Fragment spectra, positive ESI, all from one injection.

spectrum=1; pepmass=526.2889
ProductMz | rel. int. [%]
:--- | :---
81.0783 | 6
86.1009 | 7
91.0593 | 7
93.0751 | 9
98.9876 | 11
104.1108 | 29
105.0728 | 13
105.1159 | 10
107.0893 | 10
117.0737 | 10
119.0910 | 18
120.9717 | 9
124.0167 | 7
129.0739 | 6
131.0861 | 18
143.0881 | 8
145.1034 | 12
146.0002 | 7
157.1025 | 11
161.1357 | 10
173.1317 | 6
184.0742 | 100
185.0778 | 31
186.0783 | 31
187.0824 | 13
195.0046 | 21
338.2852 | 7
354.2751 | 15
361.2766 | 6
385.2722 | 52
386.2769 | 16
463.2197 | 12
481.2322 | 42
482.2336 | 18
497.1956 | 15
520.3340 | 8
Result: Ion formula C27H45NO7P+; adduct and structure open. A better scan would help confirm this. Retention time: 382 s.

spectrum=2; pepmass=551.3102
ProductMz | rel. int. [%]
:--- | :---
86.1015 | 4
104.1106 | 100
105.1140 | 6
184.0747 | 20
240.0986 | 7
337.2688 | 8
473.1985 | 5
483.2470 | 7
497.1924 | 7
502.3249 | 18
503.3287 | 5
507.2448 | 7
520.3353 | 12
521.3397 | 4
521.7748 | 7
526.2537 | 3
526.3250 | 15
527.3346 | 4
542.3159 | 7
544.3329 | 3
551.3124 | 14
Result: Ion formula probably C30H48O7P+. Another ion of the same compound would help confirm this. Some main peaks are unassigned, so the spectrum may be mixed. Retention time: 384 s.

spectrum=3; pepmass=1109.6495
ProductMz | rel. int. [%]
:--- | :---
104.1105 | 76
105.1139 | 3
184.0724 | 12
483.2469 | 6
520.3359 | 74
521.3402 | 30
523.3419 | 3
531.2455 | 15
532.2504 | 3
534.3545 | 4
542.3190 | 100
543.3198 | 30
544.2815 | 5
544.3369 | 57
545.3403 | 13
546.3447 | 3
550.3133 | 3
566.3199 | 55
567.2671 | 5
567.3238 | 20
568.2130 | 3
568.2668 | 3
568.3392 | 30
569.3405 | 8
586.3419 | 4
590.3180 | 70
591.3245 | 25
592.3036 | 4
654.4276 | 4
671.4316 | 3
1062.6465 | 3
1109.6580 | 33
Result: Ion formula probably C56H100N2NaO14P2+. A better scan would help confirm this. Some main peaks are unassigned, so the spectrum may be mixed. Retention time: 385 s.

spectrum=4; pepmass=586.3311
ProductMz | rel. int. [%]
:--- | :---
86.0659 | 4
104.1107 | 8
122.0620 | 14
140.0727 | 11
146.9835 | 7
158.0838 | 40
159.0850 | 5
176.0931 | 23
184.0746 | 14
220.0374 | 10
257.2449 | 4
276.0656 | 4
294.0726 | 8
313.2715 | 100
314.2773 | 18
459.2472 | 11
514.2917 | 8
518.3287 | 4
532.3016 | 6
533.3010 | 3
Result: Ion formula probably C26H53NO11P+. A better scan would help confirm this. Retention time: 388 s.

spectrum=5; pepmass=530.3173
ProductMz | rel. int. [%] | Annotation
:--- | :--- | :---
86.1016 | 14 | 
91.0576 | 5 | 
93.0738 | 7 | 
95.0916 | 11 | 
104.1113 | 100 | 
105.1171 | 10 | 
125.0010 | 7 | 
146.9848 | 30 | C4H4O4P+
176.9941 | 5 | 
181.0250 | 19 | 
184.0741 | 98 | 
185.0792 | 7 | 
195.0050 | 7 | 
198.9674 | 7 | 
216.9786 | 20 | 
240.0998 | 36 | 
241.1031 | 13 | 
296.9440 | 8 | 
313.2693 | 37 | 
314.2800 | 8 | 
322.9606 | 10 | 
325.2761 | 12 | C23H35N+•
334.9578 | 9 | 
337.2022 | 21 | 
337.2723 | 11 | C19H38NaO3+ loss of C6H12NO4P
402.0323 | 6 | 
449.1972 | 6 | 
459.2492 | 13 | C21H41NaO7P+ loss of C4H9N
471.2480 | 45 | C22H41NaO7P+ loss of C3H9N
472.2471 | 15 | 
473.1936 | 17 | 
474.2184 | 7 | 
483.2494 | 12 | 
484.2427 | 6 | 
499.2123 | 7 | 
502.3217 | 5 | 
Result: Ion formula C25H50NNaO7P+; adduct and structure open. A better scan would help confirm this. Retention time: 388 s.

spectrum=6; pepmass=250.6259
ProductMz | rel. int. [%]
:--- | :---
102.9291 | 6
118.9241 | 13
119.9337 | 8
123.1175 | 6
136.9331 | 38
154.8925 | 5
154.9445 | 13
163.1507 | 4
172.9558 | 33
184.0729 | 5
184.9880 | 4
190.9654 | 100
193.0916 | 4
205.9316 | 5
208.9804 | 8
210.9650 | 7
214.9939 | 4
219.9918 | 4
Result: Reads as inorganic or metal-containing ion. Retention time: 391 s.

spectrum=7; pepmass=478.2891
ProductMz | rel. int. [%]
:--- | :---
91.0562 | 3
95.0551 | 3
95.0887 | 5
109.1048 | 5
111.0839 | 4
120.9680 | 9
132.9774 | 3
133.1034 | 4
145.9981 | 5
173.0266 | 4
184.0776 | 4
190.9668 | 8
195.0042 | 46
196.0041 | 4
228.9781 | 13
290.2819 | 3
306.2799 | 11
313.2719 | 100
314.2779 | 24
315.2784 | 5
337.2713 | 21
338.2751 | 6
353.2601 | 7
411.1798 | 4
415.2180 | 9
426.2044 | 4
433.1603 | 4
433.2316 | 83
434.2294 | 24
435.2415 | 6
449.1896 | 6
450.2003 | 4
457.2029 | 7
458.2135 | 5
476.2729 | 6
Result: Ion formula C23H45NO7P+; adduct and structure open. A better scan would help confirm this. Retention time: 391 s.

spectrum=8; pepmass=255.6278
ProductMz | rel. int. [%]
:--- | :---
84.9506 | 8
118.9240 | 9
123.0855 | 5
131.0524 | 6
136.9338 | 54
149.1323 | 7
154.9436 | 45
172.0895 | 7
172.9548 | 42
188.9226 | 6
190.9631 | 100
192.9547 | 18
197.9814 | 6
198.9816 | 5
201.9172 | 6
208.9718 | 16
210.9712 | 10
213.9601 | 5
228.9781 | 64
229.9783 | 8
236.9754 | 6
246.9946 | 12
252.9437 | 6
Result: Reads as inorganic or metal-containing ion. Retention time: 392 s.

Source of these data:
Organism: Mus musculus
Mass spectrometer: maXis 4G
Material: duodenum
Extract: methanol-water (7:3)
Treatment: PLT bile acid gavage
Study: Bile acids gavage experiment
MassIVE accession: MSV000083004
